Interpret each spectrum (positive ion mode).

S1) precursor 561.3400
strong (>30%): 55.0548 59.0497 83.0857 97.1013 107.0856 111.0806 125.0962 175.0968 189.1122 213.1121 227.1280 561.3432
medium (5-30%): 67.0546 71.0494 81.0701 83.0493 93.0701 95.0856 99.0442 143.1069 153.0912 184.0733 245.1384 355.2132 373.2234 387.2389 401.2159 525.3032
Ion formula probably C30H50NaO8+. Another ion of the same compound would help confirm this. Confidence 0.74. RT = 4.6 min.
Peaks: 55.0548 C4H7+; 59.0497 C3H7O+; 67.0546 C5H7+; 71.0494 C4H7O+; 81.0701 C6H9+; 83.0493 C5H7O+; 83.0857 C6H11+; 93.0701 C7H9+; 95.0856 C7H11+; 97.1013 C7H13+; 99.0442 C5H7O2+; 107.0856 C8H11+; 111.0806 C7H11O+; 143.1069 C8H15O2+; 153.0912 C9H13O2+; 175.0968 C8H15O4+; 184.0733 C9H12O4+•; 189.1122 C9H17O4+; 213.1121 C11H17O4+; 227.1280 C12H19O4+; 245.1384 C12H21O5+; 355.2132 C19H31O6+; 373.2234 C19H33O7+ (C11H17NaO lost); 387.2389 C20H35O7+ (C10H15NaO lost); 561.3432 C30H50NaO8+ (precursor)

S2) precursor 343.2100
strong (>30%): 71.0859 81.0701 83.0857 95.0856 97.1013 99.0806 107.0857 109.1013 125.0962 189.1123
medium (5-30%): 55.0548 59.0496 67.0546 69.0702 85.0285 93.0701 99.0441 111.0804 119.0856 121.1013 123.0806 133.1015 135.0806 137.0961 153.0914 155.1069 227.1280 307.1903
Ion formula probably C18H31O6+. This scan alone may not settle the call. Confidence 0.82. RT = 4.6 min.
Peaks: 55.0548 C4H7+; 59.0496 C3H7O+; 67.0546 C5H7+; 69.0702 C5H9+; 71.0859 C5H11+; 81.0701 C6H9+; 83.0857 C6H11+; 85.0285 C4H5O2+; 93.0701 C7H9+; 95.0856 C7H11+; 97.1013 C7H13+; 99.0441 C5H7O2+; 99.0806 C6H11O+; 107.0857 C8H11+; 109.1013 C8H13+; 111.0804 C7H11O+; 119.0856 C9H11+; 137.0961 C9H13O+; 153.0914 C9H13O2+ (C9H18O4 lost); 155.1069 C9H15O2+ (C9H16O4 lost); 189.1123 C9H17O4+ (C9H14O2 lost); 227.1280 C12H19O4+ (C6H12O2 lost); 307.1903 C18H27O4+ (2 H2O lost)

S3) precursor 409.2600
strong (>30%): 99.0442 409.2593
medium (5-30%): 71.0495 81.0701 83.0494 85.0651 93.0699 95.0492 95.0856 107.0857 109.0649 109.1014 111.0805 119.0852 121.1010 123.0803 125.0602 125.0963 127.0756 127.1120 133.1010 135.0809 145.1012 149.0965 153.0908 159.1168 161.0964 165.0913
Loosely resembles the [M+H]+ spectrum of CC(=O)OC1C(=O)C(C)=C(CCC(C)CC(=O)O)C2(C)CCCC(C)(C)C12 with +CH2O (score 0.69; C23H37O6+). Ranked ion formulas (unconfirmed): C23H37O6+, score 0.42. Small ions: 159.1168 C12H15+, 149.0965 C10H13O+, 145.1012 C11H13+, 127.1120 C8H15O+, 127.0756 C7H11O2+, 125.0602 C7H9O2+, 119.0852 C9H11+, 109.1014 C8H13+, 107.0857 C8H11+, 99.0442 C5H7O2+, 95.0856 C7H11+, 93.0699 C7H9+, 85.0651 C5H9O+, 83.0494 C5H7O+, 81.0701 C6H9+, 71.0495 C4H7O+. RT = 4.6 min

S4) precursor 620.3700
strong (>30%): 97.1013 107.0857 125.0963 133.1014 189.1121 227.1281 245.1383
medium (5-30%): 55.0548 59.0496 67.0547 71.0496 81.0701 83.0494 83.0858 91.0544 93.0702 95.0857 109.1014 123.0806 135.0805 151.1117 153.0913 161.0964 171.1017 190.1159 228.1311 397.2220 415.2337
Ranked ion formulas (unconfirmed): C34H55NO7P+, score 0.44. Small ions: 109.1014 C8H13+, 107.0857 C8H11+, 97.1013 C7H13+, 95.0857 C7H11+, 93.0702 C7H9+, 91.0544 C7H7+, 83.0858 C6H11+, 83.0494 C5H7O+, 81.0701 C6H9+, 71.0496 C4H7O+, 67.0547 C5H7+, 59.0496 C3H7O+, 55.0548 C4H7+. RT = 4.6 min

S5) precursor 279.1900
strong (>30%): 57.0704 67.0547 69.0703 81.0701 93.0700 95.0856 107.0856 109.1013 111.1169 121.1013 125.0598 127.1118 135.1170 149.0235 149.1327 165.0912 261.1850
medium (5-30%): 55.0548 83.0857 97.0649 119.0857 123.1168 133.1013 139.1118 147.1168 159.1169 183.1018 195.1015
Small ions: 159.1169 C12H15+, 149.1327 C11H17+, 147.1168 C11H15+, 135.1170 C10H15+, 123.1168 C9H15+, 119.0857 C9H11+, 111.1169 C8H15+, 109.1013 C8H13+, 107.0856 C8H11+, 95.0856 C7H11+, 93.0700 C7H9+, 83.0857 C6H11+, 81.0701 C6H9+, 69.0703 C5H9+, 67.0547 C5H7+, 57.0704 C4H9+, 55.0548 C4H7+. RT = 4.6 min

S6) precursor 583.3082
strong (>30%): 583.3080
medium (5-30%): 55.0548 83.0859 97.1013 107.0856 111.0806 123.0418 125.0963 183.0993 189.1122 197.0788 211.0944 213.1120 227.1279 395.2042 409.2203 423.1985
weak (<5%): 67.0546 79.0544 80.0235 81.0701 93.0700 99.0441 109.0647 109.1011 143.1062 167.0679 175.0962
Ion formula probably C28H48NaO11+. Confidence 0.57. RT = 4.6 min.
Peaks: 55.0548 C4H7+; 67.0546 C5H7+; 79.0544 C6H7+; 81.0701 C6H9+; 83.0859 C6H11+; 93.0700 C7H9+; 97.1013 C7H13+; 99.0441 C5H7O2+; 107.0856 C8H11+; 109.0647 C7H9O+; 109.1011 C8H13+; 111.0806 C7H11O+; 123.0418 C5H8NaO2+; 143.1062 C8H15O2+; 167.0679 C7H12NaO3+; 175.0962 C8H15O4+; 183.0993 C8H16NaO3+; 189.1122 C9H17O4+; 197.0788 C8H14NaO4+; 211.0944 C9H16NaO4+; 213.1120 C11H17O4+; 227.1279 C12H19O4+; 395.2042 C19H32NaO7+ (C9H16O4 lost); 423.1985 C20H32NaO8+ (C8H16O3 lost); 583.3080 C28H48NaO11+ (precursor)

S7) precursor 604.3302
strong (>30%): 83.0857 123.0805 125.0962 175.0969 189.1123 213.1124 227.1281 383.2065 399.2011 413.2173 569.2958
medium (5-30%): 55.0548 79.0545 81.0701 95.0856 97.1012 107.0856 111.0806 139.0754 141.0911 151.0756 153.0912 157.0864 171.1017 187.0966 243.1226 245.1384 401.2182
Ranked ion formulas (unconfirmed): C29H50NO12+, score 0.19. Precursor loses H2O + NH3 to 569.2958. Small ions: 157.0864 C8H13O3+, 111.0806 C7H11O+, 107.0856 C8H11+, 97.1012 C7H13+, 95.0856 C7H11+, 83.0857 C6H11+, 81.0701 C6H9+, 79.0545 C6H7+, 55.0548 C4H7+. RT = 4.6 min

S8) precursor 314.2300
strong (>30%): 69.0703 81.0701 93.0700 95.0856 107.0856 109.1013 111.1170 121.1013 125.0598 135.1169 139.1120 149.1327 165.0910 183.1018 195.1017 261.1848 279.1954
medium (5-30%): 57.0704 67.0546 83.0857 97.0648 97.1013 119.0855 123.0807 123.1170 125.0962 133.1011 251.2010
Ion formula probably C17H32NO4+. Confidence 0.71. RT = 4.6 min.
Peaks: 57.0704 C4H9+; 67.0546 C5H7+; 69.0703 C5H9+; 81.0701 C6H9+; 83.0857 C6H11+; 93.0700 C7H9+; 95.0856 C7H11+; 97.0648 C6H9O+; 97.1013 C7H13+; 107.0856 C8H11+; 109.1013 C8H13+; 111.1170 C8H15+; 119.0855 C9H11+ (C8H21NO4 lost); 123.1170 C9H15+ (C8H17NO4 lost); 125.0598 C7H9O2+ (C10H23NO2 lost); 135.1169 C10H15+ (C7H17NO4 lost); 139.1120 C9H15O+ (C8H17NO3 lost); 149.1327 C11H17+ (C6H15NO4 lost); 165.0910 C10H13O2+ (C7H19NO2 lost); 183.1018 C10H15O3+ (C7H17NO lost); 251.2010 C16H27O2+ (CH5NO2 lost); 261.1848 C17H25O2+ (2 H2O + NH3 lost); 279.1954 C17H27O3+ (H2O + NH3 lost)

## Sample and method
Species: Homo sapiens
MS platform: Q Exactive
Clinical group: healthy
Method: C18 positive ESI, Q Exactive
Material: vagina
Extract: ethanol-water (9:1)
Data set: Amerindians UrbanizationGradient
